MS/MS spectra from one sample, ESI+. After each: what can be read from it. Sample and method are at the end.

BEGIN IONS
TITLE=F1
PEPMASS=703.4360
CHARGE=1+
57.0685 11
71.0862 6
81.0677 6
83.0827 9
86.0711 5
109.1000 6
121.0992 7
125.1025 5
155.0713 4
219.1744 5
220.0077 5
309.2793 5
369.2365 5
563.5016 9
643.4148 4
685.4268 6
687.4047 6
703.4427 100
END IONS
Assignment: Precursor loses H2O to 685.4268, C2H4O2 to 643.4148. By mass alone: 71.0862 C5H11+, 57.0685 C4H9+. Formula: undetermined. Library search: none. It comes off at 161 s.

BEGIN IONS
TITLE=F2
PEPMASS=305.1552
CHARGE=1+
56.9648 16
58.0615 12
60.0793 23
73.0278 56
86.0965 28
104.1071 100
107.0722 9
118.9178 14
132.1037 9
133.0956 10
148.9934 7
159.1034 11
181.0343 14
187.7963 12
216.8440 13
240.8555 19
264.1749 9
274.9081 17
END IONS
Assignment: By mass alone: 133.0956 C5H13N2O2+, 104.1071 C5H14NO+, 86.0965 C5H12N+, 73.0278 C3H5O2+, 60.0793 C3H10N+. Commonly read as 104.1071 (choline), 86.0965 (leucine or isoleucine immonium), though other structures fit. Formula: undetermined. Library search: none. It comes off at 36 s.

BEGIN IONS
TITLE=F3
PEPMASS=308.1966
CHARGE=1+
57.0686 6 C4H9+
58.0655 4
68.0483 38 C4H6N+
69.0313 7
69.0493 5
84.0426 9 C4H6NO+
110.0951 100 C7H12N+ loss of C9H14N2O3
111.0977 7
125.1049 25
126.0908 16 C7H12NO+ loss of C9H14N2O2
128.1052 4
138.0875 7 C3H12N3O3+ loss of C13H14
153.0991 5
156.0999 27 C8H14NO2+ loss of C8H12N2O
157.1020 5
196.1325 15 C11H18NO2+ loss of C5H8N2O
224.1287 6 C12H18NO3+ loss of C4H8N2
281.1800 5
END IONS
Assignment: C16H26N3O3+; most likely C16H25N3O3 as [M+H]+. No structure assigned. This scan alone may not settle the call. It comes off at 116 s.

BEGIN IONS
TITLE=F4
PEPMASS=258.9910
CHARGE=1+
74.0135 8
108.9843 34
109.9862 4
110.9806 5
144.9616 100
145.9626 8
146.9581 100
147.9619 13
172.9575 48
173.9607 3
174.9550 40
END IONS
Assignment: Reads as metal adduct ion. It comes off at 132 s.

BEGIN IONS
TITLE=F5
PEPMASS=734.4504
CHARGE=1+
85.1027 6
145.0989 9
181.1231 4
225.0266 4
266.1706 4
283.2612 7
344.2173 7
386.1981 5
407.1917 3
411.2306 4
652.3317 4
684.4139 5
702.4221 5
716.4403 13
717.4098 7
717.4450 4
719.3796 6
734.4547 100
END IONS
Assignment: Precursor loses H2O to 716.4403, CH4O to 702.4221. Formula: undetermined. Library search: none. It comes off at 158 s.

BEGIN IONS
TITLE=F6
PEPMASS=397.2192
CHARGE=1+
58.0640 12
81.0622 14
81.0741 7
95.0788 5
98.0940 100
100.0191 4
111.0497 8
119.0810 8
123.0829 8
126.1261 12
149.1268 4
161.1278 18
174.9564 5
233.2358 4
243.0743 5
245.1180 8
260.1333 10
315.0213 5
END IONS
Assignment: By mass alone: 126.1261 C8H16N+, 58.0640 C3H8N+. Formula: undetermined. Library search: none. It comes off at 124 s.

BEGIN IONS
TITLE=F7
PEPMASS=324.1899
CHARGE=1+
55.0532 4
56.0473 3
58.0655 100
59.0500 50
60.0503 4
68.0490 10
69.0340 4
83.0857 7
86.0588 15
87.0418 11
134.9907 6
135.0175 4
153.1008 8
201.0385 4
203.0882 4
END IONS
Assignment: By mass alone: 86.0588 C4H8NO+, 83.0857 C6H11+, 59.0500 C3H7O+, 58.0655 C3H8N+. Tentative formulas, best first: C16H26N3O4+ (83% of fragment height). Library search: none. It comes off at 95 s.

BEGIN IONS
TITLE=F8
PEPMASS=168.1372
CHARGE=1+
55.0418 10
55.0546 9 C4H7+ loss of C6H11NO
56.0134 7 C2H2NO+ loss of C8H16
57.0549 9
57.0681 15 C4H9+ loss of C6H9NO
58.0639 100 C3H8N+ loss of C7H10O
70.0640 9 C4H8N+ loss of C6H10O
71.0107 23
71.0598 6
71.9294 8
77.0394 7 C6H5+ loss of C4H13NO
81.0680 16 C6H9+ loss of C4H9NO
83.0741 17
93.0422 13
93.0695 20 C7H9+ loss of C3H9NO
94.0632 23 C6H8N+ loss of C4H10O
98.0941 18
115.0542 21
END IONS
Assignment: C10H18NO+; most likely C10H17NO as [M+H]+. No structure assigned. It comes off at 72 s.

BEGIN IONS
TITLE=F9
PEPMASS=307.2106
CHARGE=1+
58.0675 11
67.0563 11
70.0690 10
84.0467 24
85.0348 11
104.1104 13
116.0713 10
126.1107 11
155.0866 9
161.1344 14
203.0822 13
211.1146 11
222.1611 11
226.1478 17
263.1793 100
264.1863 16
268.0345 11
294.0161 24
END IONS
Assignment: By mass alone: 116.0713 C5H10NO2+. Formula: undetermined. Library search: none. It comes off at 77 s.

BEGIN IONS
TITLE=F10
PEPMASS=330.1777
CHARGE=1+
57.0440 35 C2H5N2+
58.0651 100 C3H8N+
84.0433 32
94.0631 36 C4H9NNa+
135.0551 22 C7H7N2O+ loss of C9H18NNaO2
154.0596 53
161.1093 24
163.0884 22
190.9416 24
191.1143 20 C9H16N2NaO+ loss of C7H9NO2
195.0926 21 C13H11N2+ loss of C3H14NNaO3
224.1567 29
227.0921 40
230.0874 40 C10H13N3NaO2+ loss of C6H12O
230.1070 20
246.1438 24 C13H21NNaO2+ loss of C3H4N2O
277.1552 26 C15H21N2O3+ loss of CH4NNa
297.1159 23
END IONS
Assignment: Tentative composition C16H25N3NaO3+. This ion alone may not settle the call. It comes off at 95 s.

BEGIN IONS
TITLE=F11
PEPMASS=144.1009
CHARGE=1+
56.0474 10
58.0655 100 C3H8N+ loss of C4H6O2
59.0503 38 C3H7O+ loss of C4H7NO
60.9894 5
65.0383 3
70.0628 6
77.0379 14 C6H5+ loss of CH9NO2
87.0456 4
90.0330 8
90.9037 7
91.0532 23 C7H7+ loss of 2 H2O + NH3
92.0586 6
104.0578 8
106.0665 5
115.0596 5
117.0563 13
131.0622 16
133.0731 6
END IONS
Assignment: Tentative composition C7H14NO2+. It comes off at 55 s.

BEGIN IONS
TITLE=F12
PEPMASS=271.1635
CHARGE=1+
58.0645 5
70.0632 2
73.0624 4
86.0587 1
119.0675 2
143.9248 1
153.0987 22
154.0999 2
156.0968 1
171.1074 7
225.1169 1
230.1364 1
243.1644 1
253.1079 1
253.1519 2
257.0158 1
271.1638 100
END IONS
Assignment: By mass alone: 86.0587 C4H8NO+, 58.0645 C3H8N+. Formula: undetermined. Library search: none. It comes off at 70 s.

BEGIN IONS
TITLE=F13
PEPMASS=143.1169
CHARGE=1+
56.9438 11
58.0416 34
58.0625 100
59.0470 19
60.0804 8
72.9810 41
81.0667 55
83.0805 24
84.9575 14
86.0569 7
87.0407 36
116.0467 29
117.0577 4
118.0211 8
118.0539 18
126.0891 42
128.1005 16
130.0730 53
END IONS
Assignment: Tentative composition C7H15N2O+. This ion alone may not settle the call. Much of the strong signal is not assigned to this ion. It comes off at 70 s.

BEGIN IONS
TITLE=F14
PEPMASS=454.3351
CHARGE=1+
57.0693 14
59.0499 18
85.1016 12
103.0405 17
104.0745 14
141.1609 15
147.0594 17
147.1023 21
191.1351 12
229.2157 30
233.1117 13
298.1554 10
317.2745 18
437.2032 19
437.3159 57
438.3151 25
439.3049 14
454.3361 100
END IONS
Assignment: Composition C22H48NO8+; not identified further. This scan alone may not settle the call. It comes off at 142 s.

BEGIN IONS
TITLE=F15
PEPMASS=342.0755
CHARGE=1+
58.0647 100 C3H8N+
59.0667 11
68.0490 23 C4H6N+
85.0744 6 C4H9N2+
86.0587 7 C4H8NO+
113.0704 39 C5H9N2O+
153.1015 19 C8H13N2O+ loss of C7H5Cl2NO
171.9701 6 C7H4Cl2N+ loss of C8H14N2O2
172.9541 77 C7H3Cl2O+ loss of C8H15N3O
173.9571 7
174.9536 42
189.9803 8 C7H6Cl2NO+ loss of C8H12N2O
230.0127 23 C10H10Cl2NO+ loss of C5H8N2O
232.0122 22
257.0206 9
285.0160 23 C12H11Cl2N2O2+ loss of C3H7N
314.0838 8 C14H18Cl2N3O+ loss of CO
316.0690 8
END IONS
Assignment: Tentative composition C15H18Cl2N3O2+. It comes off at 83 s.

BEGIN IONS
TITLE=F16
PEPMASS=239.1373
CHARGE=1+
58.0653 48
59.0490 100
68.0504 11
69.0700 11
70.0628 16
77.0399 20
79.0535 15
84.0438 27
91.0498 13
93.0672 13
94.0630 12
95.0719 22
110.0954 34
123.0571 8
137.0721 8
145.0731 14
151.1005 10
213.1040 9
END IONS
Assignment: Precursor loses C5H7NO3 to 110.0954. By mass alone: 69.0700 C5H9+, 68.0504 C4H6N+, 59.0490 C3H7O+, 58.0653 C3H8N+. Tentative formulas, best first: C12H19N2O3+ (73% of fragment height). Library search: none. It comes off at 80 s.

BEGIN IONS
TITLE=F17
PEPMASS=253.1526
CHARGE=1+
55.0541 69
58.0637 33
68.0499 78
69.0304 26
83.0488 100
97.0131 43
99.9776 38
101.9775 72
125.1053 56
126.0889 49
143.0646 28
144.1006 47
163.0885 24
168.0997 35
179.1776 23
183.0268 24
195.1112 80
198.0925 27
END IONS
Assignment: By mass alone: 68.0499 C4H6N+, 58.0637 C3H8N+, 55.0541 C4H7+. Tentative formulas, best first: C13H21N2O3+ (51% of fragment height). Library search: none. It comes off at 106 s.

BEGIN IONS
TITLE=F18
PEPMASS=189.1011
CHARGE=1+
58.0652 57 C3H8N+ loss of C8H5NO
59.0677 4
60.0794 5
68.0110 8
80.0328 12
84.0433 8 C4H6NO+ loss of C7H7N
99.0456 6
104.0514 6
105.0508 3
120.9581 10
124.0235 9
133.0621 7
148.0921 6
149.1036 4
161.1071 19 C10H13N2+ loss of CO
166.0835 4
189.1029 100 precursor
END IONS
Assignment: Tentative composition C11H13N2O+. It comes off at 57 s.
Ranked candidates for C11H12N2O [M+H]+: Antipyrine, Cc1cc(=O)n(-c2ccccc2)n1C (28%); none of these (72%)

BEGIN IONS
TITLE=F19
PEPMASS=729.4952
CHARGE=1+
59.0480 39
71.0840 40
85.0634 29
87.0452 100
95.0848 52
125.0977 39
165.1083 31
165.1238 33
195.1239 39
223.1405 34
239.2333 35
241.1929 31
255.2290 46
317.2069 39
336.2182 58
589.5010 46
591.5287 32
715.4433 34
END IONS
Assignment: By mass alone: 87.0452 C4H7O2+, 71.0840 C5H11+, 59.0480 C3H7O+. Formula: undetermined. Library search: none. It comes off at 158 s.

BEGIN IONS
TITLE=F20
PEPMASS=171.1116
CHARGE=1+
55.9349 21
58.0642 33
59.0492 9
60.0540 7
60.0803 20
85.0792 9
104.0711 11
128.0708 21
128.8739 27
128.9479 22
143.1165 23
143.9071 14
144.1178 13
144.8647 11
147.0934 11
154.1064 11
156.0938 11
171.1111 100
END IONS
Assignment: Tentative composition C8H15N2O2+. This ion alone may not settle the call. It comes off at 29 s.

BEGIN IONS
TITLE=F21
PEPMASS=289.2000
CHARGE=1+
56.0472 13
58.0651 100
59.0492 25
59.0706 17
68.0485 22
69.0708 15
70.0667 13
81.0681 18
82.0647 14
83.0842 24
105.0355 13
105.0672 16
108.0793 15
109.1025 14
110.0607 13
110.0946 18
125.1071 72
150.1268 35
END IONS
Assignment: By mass alone: 125.1071 C7H13N2+, 109.1025 C8H13+, 83.0842 C6H11+, 69.0708 C5H9+, 59.0492 C3H7O+, 58.0651 C3H8N+. Formula: undetermined. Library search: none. It comes off at 105 s.

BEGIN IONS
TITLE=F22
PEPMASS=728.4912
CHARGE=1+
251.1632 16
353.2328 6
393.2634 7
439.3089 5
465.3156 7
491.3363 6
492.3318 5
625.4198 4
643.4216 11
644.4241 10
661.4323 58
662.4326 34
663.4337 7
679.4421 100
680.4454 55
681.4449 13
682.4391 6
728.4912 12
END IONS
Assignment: Tentative formulas, best first: C39H70NO11+ (94% of fragment height). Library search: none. It comes off at 156 s.

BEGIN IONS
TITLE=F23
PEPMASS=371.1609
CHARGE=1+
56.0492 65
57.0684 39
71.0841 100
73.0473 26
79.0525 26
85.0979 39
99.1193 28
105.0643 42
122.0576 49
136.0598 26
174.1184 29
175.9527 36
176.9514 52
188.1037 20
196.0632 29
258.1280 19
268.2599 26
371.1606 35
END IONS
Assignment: By mass alone: 105.0643 C3H9N2O2+, 71.0841 C5H11+, 57.0684 C4H9+, 56.0492 C3H6N+. Formula: undetermined. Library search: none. It comes off at 137 s.

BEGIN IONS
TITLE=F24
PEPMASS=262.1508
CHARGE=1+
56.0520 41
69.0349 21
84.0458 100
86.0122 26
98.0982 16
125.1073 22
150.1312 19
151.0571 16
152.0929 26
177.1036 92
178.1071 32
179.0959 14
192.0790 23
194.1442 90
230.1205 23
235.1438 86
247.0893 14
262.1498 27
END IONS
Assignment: By mass alone: 125.1073 C7H13N2+. Formula: undetermined. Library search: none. It comes off at 75 s.

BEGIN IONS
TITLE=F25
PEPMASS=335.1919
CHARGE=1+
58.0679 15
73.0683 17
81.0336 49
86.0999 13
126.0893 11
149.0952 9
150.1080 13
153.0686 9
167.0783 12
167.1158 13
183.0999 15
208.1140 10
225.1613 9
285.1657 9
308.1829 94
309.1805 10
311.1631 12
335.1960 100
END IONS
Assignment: Precursor loses HCN to 308.1829. Formula: undetermined. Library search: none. It comes off at 103 s.

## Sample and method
Organism or sample type: Antarctic bacteria
Acquired on: Agilent QTOF
Study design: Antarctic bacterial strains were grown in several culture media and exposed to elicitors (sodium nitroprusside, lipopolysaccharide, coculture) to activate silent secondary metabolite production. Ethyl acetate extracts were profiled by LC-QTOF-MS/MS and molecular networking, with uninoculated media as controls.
Treatment: untreated control
Medium: ISP4
Project: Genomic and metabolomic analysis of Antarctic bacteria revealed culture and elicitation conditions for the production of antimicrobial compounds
Keywords: Metabolome, Antarctic, Bacteria
